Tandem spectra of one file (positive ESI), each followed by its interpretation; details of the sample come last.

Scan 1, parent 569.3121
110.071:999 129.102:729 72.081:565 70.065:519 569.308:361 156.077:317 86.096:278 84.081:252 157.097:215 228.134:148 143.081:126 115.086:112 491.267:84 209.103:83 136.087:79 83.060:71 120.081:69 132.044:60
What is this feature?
By mass alone: 157.097 C7H13N2O2+, 156.077 C6H10N3O2+, 143.081 C6H11N2O2+, 136.087 C7H10N3+, 115.086 C5H11N2O+, 110.071 C5H8N3+, 86.096 C5H12N+, 84.081 C5H10N+, 83.060 C4H7N2+, 72.081 C4H10N+, 70.065 C4H8N+. Possible markers: 110.071 (histidine immonium), 86.096 (leucine or isoleucine immonium), 84.081 (lysine or pipecolate immonium). No formula scored well. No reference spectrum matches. Elutes at 3.3 min.

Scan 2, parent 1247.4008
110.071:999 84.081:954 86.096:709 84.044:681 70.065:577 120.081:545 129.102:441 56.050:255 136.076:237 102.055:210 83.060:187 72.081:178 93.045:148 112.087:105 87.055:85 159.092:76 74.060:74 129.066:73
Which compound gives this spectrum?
By mass alone: 159.092 C10H11N2+, 136.076 C8H10NO+, 129.066 C5H9N2O2+, 112.087 C5H10N3+, 110.071 C5H8N3+, 102.055 C4H8NO2+, 93.045 C5H5N2+, 87.055 C3H7N2O+, 86.096 C5H12N+, 84.081 C5H10N+, 84.044 C4H6NO+, 83.060 C4H7N2+, 74.060 C3H8NO+, 72.081 C4H10N+, 70.065 C4H8N+, 56.050 C3H6N+. Possible markers: 136.076 (tyrosine immonium), 110.071 (histidine immonium), 86.096 (leucine or isoleucine immonium). No formula scored well. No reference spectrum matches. Elutes at 4.8 min.

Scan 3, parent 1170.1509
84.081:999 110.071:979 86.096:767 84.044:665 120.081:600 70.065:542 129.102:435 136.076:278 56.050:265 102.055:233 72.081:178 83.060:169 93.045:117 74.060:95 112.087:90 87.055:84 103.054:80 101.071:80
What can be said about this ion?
By mass alone: 136.076 C8H10NO+, 112.087 C5H10N3+, 110.071 C5H8N3+, 103.054 C8H7+, 102.055 C4H8NO2+, 101.071 C4H9N2O+, 93.045 C5H5N2+, 87.055 C3H7N2O+, 86.096 C5H12N+, 84.081 C5H10N+, 84.044 C4H6NO+, 83.060 C4H7N2+, 74.060 C3H8NO+, 72.081 C4H10N+, 70.065 C4H8N+, 56.050 C3H6N+. Possible markers: 136.076 (tyrosine immonium), 110.071 (histidine immonium), 86.096 (leucine or isoleucine immonium). No formula scored well. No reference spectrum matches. Elutes at 4.8 min.

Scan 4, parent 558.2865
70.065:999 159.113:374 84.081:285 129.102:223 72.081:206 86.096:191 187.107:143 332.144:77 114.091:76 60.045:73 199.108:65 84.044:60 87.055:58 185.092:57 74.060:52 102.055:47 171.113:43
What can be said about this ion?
By mass alone: 159.113 C7H15N2O2+, 114.091 C6H12NO+, 87.055 C3H7N2O+, 86.096 C5H12N+, 84.081 C5H10N+, 84.044 C4H6NO+, 74.060 C3H8NO+, 72.081 C4H10N+, 70.065 C4H8N+, 60.045 C2H6NO+. Possible markers: 86.096 (leucine or isoleucine immonium), 84.081 (lysine or pipecolate immonium), 70.065 (proline immonium). No formula scored well. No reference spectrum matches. Elutes at 3.5 min.

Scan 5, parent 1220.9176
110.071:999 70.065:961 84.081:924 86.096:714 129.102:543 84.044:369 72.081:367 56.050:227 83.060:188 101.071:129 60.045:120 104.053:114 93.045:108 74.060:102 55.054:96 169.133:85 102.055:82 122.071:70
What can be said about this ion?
By mass alone: 122.071 C6H8N3+, 110.071 C5H8N3+, 102.055 C4H8NO2+, 101.071 C4H9N2O+, 93.045 C5H5N2+, 86.096 C5H12N+, 84.081 C5H10N+, 84.044 C4H6NO+, 83.060 C4H7N2+, 74.060 C3H8NO+, 72.081 C4H10N+, 70.065 C4H8N+, 60.045 C2H6NO+, 56.050 C3H6N+, 55.054 C4H7+. Possible markers: 110.071 (histidine immonium), 86.096 (leucine or isoleucine immonium), 84.081 (lysine or pipecolate immonium). No formula scored well. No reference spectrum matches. Elutes at 4.4 min.

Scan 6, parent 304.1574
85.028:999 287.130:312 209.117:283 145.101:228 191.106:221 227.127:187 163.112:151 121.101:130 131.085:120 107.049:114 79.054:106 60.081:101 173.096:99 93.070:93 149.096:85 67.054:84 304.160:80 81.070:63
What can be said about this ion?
Best ion formula, uncertain: C14H26NO4S+. Estimated probability 0.53. Elutes at 4.3 min.
Annotated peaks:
60.081 C3H10N+
67.054 C5H7+
79.054 C6H7+
81.070 C6H9+
85.028 C4H5O2+
93.070 C7H9+
107.049 C7H7O+
121.101 C9H13+
131.085 C10H11+
145.101 C11H13+
149.096 C10H13O+
163.112 C11H15O+
173.096 C12H13O+
191.106 C12H15O2+
209.117 C12H17O3+ (loss of C2H9NOS)
227.127 C12H19O4+ (loss of C2H7NS)
287.130 C14H23O4S+ (loss of NH3)
304.160 C14H26NO4S+ (precursor)

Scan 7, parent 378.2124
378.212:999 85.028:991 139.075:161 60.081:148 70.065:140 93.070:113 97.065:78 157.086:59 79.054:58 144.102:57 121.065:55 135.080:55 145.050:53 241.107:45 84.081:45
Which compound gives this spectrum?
Formula candidates: C17H32NO8+ 0.88. Assuming C17H32NO8+: assigned ions: 157.086 C8H13O3+, 145.050 C6H9O4+, 139.075 C8H11O2+, 135.080 C9H11O+, 121.065 C8H9O+, 97.065 C6H9O+, 93.070 C7H9+, 85.028 C4H5O2+, 79.054 C6H7+. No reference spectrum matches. Elutes at 3.0 min.

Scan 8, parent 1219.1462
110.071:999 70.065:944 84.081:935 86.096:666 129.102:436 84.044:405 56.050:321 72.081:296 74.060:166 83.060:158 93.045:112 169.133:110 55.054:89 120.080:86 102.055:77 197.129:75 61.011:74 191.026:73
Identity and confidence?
By mass alone: 110.071 C5H8N3+, 102.055 C4H8NO2+, 93.045 C5H5N2+, 86.096 C5H12N+, 84.081 C5H10N+, 84.044 C4H6NO+, 83.060 C4H7N2+, 74.060 C3H8NO+, 72.081 C4H10N+, 70.065 C4H8N+, 56.050 C3H6N+, 55.054 C4H7+. Possible markers: 110.071 (histidine immonium), 86.096 (leucine or isoleucine immonium), 84.081 (lysine or pipecolate immonium). No formula scored well. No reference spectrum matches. Elutes at 4.2 min.

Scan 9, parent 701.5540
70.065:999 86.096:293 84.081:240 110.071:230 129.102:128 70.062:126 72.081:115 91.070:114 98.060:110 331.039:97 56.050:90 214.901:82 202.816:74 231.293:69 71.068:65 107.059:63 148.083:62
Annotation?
By mass alone: 110.071 C5H8N3+, 98.060 C5H8NO+, 86.096 C5H12N+, 84.081 C5H10N+, 72.081 C4H10N+, 70.065 C4H8N+, 56.050 C3H6N+. Possible markers: 110.071 (histidine immonium), 86.096 (leucine or isoleucine immonium), 84.081 (lysine or pipecolate immonium). No formula scored well. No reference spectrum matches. Elutes at 4.4 min.

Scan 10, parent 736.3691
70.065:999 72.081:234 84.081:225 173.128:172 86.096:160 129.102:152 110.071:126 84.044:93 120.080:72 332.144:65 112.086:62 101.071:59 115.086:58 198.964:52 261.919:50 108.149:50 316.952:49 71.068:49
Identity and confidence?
By mass alone: 173.128 C8H17N2O2+, 115.086 C5H11N2O+, 110.071 C5H8N3+, 101.071 C4H9N2O+, 86.096 C5H12N+, 84.081 C5H10N+, 84.044 C4H6NO+, 72.081 C4H10N+, 70.065 C4H8N+. Possible markers: 86.096 (leucine or isoleucine immonium), 84.081 (lysine or pipecolate immonium), 70.065 (proline immonium). No formula scored well. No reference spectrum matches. Elutes at 4.0 min.

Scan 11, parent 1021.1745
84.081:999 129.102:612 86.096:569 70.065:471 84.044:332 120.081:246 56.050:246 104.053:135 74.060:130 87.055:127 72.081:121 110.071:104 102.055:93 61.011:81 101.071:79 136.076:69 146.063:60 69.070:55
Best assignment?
By mass alone: 136.076 C8H10NO+, 110.071 C5H8N3+, 102.055 C4H8NO2+, 101.071 C4H9N2O+, 87.055 C3H7N2O+, 86.096 C5H12N+, 84.081 C5H10N+, 84.044 C4H6NO+, 74.060 C3H8NO+, 72.081 C4H10N+, 70.065 C4H8N+, 69.070 C5H9+, 56.050 C3H6N+. Possible markers: 86.096 (leucine or isoleucine immonium), 84.081 (lysine or pipecolate immonium), 84.044 (glutamate or glutamine fragment). No formula scored well. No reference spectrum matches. Elutes at 4.6 min.

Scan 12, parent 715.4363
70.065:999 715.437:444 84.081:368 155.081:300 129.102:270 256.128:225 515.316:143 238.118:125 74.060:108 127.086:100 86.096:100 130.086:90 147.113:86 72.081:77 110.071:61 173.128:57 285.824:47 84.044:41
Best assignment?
By mass alone: 147.113 C6H15N2O2+, 130.086 C6H12NO2+, 127.086 C6H11N2O+, 110.071 C5H8N3+, 86.096 C5H12N+, 84.081 C5H10N+, 74.060 C3H8NO+, 72.081 C4H10N+, 70.065 C4H8N+. Possible markers: 84.081 (lysine or pipecolate immonium), 70.065 (proline immonium). No formula scored well. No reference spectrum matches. Elutes at 3.4 min.

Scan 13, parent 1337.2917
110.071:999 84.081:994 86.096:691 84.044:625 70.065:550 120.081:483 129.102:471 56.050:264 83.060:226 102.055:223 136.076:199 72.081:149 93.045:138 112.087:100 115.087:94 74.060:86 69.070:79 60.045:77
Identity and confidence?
By mass alone: 136.076 C8H10NO+, 115.087 C5H11N2O+, 112.087 C5H10N3+, 110.071 C5H8N3+, 102.055 C4H8NO2+, 93.045 C5H5N2+, 86.096 C5H12N+, 84.081 C5H10N+, 84.044 C4H6NO+, 83.060 C4H7N2+, 74.060 C3H8NO+, 72.081 C4H10N+, 70.065 C4H8N+, 69.070 C5H9+, 60.045 C2H6NO+, 56.050 C3H6N+. Possible markers: 136.076 (tyrosine immonium), 110.071 (histidine immonium), 86.096 (leucine or isoleucine immonium). No formula scored well. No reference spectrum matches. Elutes at 4.8 min.

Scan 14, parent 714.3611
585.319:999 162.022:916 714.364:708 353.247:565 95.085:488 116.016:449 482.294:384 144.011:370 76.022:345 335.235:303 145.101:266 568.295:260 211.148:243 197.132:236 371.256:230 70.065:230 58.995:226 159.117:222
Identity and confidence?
Likely formula C34H55N3O11S ([M+H]+, ion C34H56N3O11S+). Estimated probability 0.79. Elutes at 4.7 min.
Chance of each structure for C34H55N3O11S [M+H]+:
CC(C(CC(=O)O)SCC(NC(=O)CCC(N)C(=O)O)C(=O)NCC(=O)O)C1CCC2C3C(O)C(O)C4CC(O)CCC4(C)C3CCC12C (in silico): 0.15
something else: 0.85
Annotated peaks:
58.995 C2H3S+
70.065 C4H8N+
76.022 C2H6NS+
95.085 C7H11+
116.016 C4H6NOS+
144.011 C5H6NO2S+
145.101 C11H13+
159.117 C12H15+
162.022 C5H8NO3S+
197.132 C15H17+
211.148 C16H19+
335.235 C16H35N2O3S+
371.256 C22H33N3O2+•
568.295 C29H46NO8S+
585.319 C29H49N2O8S+
714.364 C34H56N3O11S+ (precursor)

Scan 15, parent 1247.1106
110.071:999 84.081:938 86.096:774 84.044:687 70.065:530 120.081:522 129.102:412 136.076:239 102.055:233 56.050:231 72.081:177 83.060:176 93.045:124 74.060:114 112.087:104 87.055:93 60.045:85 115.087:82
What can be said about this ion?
By mass alone: 136.076 C8H10NO+, 115.087 C5H11N2O+, 112.087 C5H10N3+, 110.071 C5H8N3+, 102.055 C4H8NO2+, 93.045 C5H5N2+, 87.055 C3H7N2O+, 86.096 C5H12N+, 84.081 C5H10N+, 84.044 C4H6NO+, 83.060 C4H7N2+, 74.060 C3H8NO+, 72.081 C4H10N+, 70.065 C4H8N+, 60.045 C2H6NO+, 56.050 C3H6N+. Possible markers: 136.076 (tyrosine immonium), 110.071 (histidine immonium), 86.096 (leucine or isoleucine immonium). No formula scored well. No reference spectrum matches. Elutes at 4.8 min.

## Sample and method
Species: Mus musculus
MS platform: Q Exactive
Material: liver
Genotype: Baat knockout
Extract: 70% methanol
Project: BAAT knockout mouse metabolome
